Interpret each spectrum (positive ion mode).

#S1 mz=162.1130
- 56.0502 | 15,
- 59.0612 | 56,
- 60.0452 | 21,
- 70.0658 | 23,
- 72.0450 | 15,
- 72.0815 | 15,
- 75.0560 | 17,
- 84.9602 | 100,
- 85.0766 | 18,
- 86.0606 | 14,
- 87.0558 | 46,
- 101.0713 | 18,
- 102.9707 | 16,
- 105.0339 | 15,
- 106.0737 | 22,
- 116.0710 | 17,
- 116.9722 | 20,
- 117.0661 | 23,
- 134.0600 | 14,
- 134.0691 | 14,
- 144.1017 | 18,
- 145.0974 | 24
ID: Ion formula C7H16NO3+; adduct and structure open. Much of the strong signal is not assigned to this ion. Observed at 0.5 min.

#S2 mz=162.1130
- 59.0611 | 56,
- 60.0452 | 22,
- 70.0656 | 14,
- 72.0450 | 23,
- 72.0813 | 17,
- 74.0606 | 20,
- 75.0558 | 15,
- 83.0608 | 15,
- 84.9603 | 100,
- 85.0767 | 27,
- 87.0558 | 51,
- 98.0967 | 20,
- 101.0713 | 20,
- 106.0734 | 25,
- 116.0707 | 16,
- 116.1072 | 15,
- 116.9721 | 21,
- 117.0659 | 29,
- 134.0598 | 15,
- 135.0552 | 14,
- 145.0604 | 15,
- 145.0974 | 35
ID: Ion formula C7H16NO3+; adduct and structure open. Much of the strong signal is not assigned to this ion. Observed at 0.5 min.

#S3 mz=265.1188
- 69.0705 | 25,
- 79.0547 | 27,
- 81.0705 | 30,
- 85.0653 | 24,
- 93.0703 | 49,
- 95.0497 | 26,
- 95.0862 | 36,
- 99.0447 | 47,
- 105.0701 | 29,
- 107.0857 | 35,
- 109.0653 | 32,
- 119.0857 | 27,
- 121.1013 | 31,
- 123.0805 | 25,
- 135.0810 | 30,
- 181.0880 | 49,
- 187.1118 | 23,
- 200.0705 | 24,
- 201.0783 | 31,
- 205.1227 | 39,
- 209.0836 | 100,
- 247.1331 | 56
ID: Ion formula C13H17N2O4+; adduct and structure open. This scan alone may not settle the call. (p = 0.91). Observed at 0.5 min.
Fragment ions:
  201.0783 C12H11NO2+•
  200.0705 C12H10NO2+
  135.0810 C9H11O+
  123.0805 C8H11O+
  121.1013 C9H13+
  119.0857 C9H11+
  109.0653 C7H9O+
  107.0857 C8H11+
  105.0701 C8H9+
  99.0447 C5H7O2+
  95.0862 C7H11+
  95.0497 C6H7O+
  93.0703 C7H9+
  85.0653 C5H9O+
  81.0705 C6H9+
  79.0547 C6H7+
  69.0705 C5H9+

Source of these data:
Acquired on: Q Exactive Plus
Material: mix of six standards
Run type: standard
Dataset: Swabbing Project Massive Documents data
Repository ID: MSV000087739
